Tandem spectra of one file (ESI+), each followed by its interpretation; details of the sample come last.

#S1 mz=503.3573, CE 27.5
strong (>30%): 341.3047 [C21H41O3+] 61.0292 [C2H5O2+] 85.0290 [C4H5O2+] 57.0707 [C4H9+] 97.0288 [C5H5O2+] 71.0862 [C5H11+] 81.0705 [C6H9+] 91.0395 [C3H7O3+] 95.0860 [C7H11+]
medium (5-30%): 127.0390 [C6H7O3+] 73.0291 [C3H5O2+] 69.0342 [C4H5O+] 57.0344 [C3H5O+] 503.3610 [C27H51O8+ precursor] 267.2681 [C18H35O+] 67.0550 [C5H7+] 85.1017 [C6H13+] 81.0341 [C5H5O+] 109.1015 [C8H13+] 83.0861 [C6H11+] 97.1015 [C7H13+] 69.0705 [C5H9+] 101.0237 [C4H5O3+] 109.0287 [C6H5O2+] 55.0550 [C4H7+] 99.0446 [C5H7O2+] 123.1168 [C9H15+] 145.0493 [C6H9O4+]
Interpretation: Probably MGMG 18:0, C27H52O9, as [M+H-H2O]+.

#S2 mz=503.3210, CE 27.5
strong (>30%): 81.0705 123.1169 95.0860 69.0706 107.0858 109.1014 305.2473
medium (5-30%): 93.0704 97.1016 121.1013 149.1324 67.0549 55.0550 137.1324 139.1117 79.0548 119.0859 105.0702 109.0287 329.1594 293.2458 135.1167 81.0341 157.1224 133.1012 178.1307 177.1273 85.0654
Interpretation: Candidate ion formulas, none certain: C26H47O9+ 0.71. Top candidate: [M+H]+ of C26H46O9. If C26H47O9+: fragments: 329.1594 C16H25O7+, 305.2473 C20H33O2+, 177.1273 C12H17O+, 157.1224 C9H17O2+, 149.1324 C11H17+, 139.1117 C9H15O+, 137.1324 C10H17+, 135.1167 C10H15+, 133.1012 C10H13+, 123.1169 C9H15+, 121.1013 C9H13+, 119.0859 C9H11+, 109.1014 C8H13+, 109.0287 C6H5O2+, 107.0858 C8H11+, 105.0702 C8H9+, 97.1016 C7H13+, 95.0860 C7H11+, 93.0704 C7H9+, 85.0654 C5H9O+, 81.0705 C6H9+, 81.0341 C5H5O+, 79.0548 C6H7+, 69.0706 C5H9+, 67.0549 C5H7+, 55.0550 C4H7+.

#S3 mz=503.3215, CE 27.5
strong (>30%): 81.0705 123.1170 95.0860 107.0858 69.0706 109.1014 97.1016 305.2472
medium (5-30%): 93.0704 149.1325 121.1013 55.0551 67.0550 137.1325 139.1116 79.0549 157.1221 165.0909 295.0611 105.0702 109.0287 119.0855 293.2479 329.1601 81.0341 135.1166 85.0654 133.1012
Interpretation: Candidate ion formulas, none certain: C26H47O9+ 0.60. Top candidate: [M+H]+ of C26H46O9. If C26H47O9+: fragments: 329.1601 C16H25O7+, 305.2472 C20H33O2+, 293.2479 C19H33O2+, 165.0909 C10H13O2+, 157.1221 C9H17O2+, 149.1325 C11H17+, 139.1116 C9H15O+, 137.1325 C10H17+, 135.1166 C10H15+, 133.1012 C10H13+, 123.1170 C9H15+, 121.1013 C9H13+, 119.0855 C9H11+, 109.1014 C8H13+, 109.0287 C6H5O2+, 107.0858 C8H11+, 105.0702 C8H9+, 97.1016 C7H13+, 95.0860 C7H11+, 93.0704 C7H9+, 85.0654 C5H9O+, 81.0705 C6H9+, 81.0341 C5H5O+, 79.0549 C6H7+, 69.0706 C5H9+, 67.0550 C5H7+, 55.0551 C4H7+.

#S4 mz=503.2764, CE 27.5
strong (>30%): 331.2629 [C22H35O2+] 98.9846 [H4O4P+] 405.2997 [C25H41O4+] 179.1429 [C12H19O+] 123.0806 [C8H11O+]
medium (5-30%): 503.2763 [C25H44O8P+ precursor] 135.0804 [C9H11O+] 81.0705 [C6H9+] 95.0860 [C7H11+] 109.0651 [C7H9O+] 93.0703 [C7H9+] 349.2746 [C22H37O3+] 67.0549 [C5H7+] 173.0209 [C3H10O6P+] 107.0857 [C8H11+] 69.0706 [C5H9+] 119.0854 [C9H11+] 105.0705 [C8H9+] 303.2692 [C21H35O+] 177.1273 [C12H17O+] 147.1168 [C11H15+] 121.1014 [C9H13+] 133.1012 [C10H13+] 205.1589 [C14H21O+] 79.0548 [C6H7+] 71.0863 [C5H11+] 387.2875 91.0545 [C7H7+]
Interpretation: Tentative composition C25H44O8P+.

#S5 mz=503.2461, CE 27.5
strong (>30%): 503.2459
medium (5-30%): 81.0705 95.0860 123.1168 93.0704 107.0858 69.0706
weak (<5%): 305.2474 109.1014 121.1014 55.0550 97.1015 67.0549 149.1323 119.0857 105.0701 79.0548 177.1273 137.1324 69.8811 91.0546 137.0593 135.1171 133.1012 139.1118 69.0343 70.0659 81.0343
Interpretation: Low-mass fragments fit 139.1118 C9H15O+, 137.1324 C10H17+, 135.1171 C10H15+, 133.1012 C10H13+, 123.1168 C9H15+, 121.1014 C9H13+, 119.0857 C9H11+, 109.1014 C8H13+, 107.0858 C8H11+, 105.0701 C8H9+, 97.1015 C7H13+, 95.0860 C7H11+, 93.0704 C7H9+, 91.0546 C7H7+, 81.0705 C6H9+, 79.0548 C6H7+.

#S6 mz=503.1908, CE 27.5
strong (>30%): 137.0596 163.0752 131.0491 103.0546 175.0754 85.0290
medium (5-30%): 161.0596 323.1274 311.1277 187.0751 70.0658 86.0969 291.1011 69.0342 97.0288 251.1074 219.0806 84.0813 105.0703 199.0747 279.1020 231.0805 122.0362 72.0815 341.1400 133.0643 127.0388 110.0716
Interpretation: Neutral losses: C6H12O6 to 323.1274. Low-mass fragments fit 131.0491 C9H7O+, 127.0388 C6H7O3+, 110.0716 C5H8N3+, 105.0703 C8H9+, 103.0546 C8H7+, 97.0288 C5H5O2+, 86.0969 C5H12N+, 85.0290 C4H5O2+, 84.0813 C5H10N+.

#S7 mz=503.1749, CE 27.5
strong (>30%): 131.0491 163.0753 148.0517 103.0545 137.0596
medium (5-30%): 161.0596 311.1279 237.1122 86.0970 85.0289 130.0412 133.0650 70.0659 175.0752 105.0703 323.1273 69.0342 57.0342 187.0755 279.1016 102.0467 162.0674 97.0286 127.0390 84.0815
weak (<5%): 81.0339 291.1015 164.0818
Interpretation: Low-mass fragments fit 131.0491 C9H7O+, 127.0390 C6H7O3+, 105.0703 C8H9+, 103.0545 C8H7+, 97.0286 C5H5O2+, 86.0970 C5H12N+, 85.0289 C4H5O2+.

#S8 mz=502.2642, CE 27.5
strong (>30%): 449.2159 81.0705 [C6H9+] 467.2277 [C24H35O9+] 93.0704 [C7H9+] 91.0545 [C7H7+] 79.0548 [C6H7+] 291.1948 67.0549 [C5H7+] 81.0340 [C5H5O+] 135.0803 [C9H11O+] 105.0702 [C8H9+] 95.0496 [C6H7O+] 131.0857 [C10H11+] 311.1483 119.0857 [C9H11+] 95.0860 [C7H11+] 55.0550 [C4H7+] 293.1388 [C16H21O5+] 107.0861 [C8H11+] 273.1853 [C18H25O2+] 193.1225 [C12H17O2+] 133.1015 [C10H13+]
medium (5-30%): 109.0649 [C7H9O+] 163.1116 [C11H15O+] 107.0494 [C7H7O+] 69.0707 [C5H9+] 145.1009 [C11H13+] 83.0862 [C6H11+]
Interpretation: Tentative composition C24H40NO10+.

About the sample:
Organism listed for the study: Passiflora edulis
MS platform: Q Exactive
Study: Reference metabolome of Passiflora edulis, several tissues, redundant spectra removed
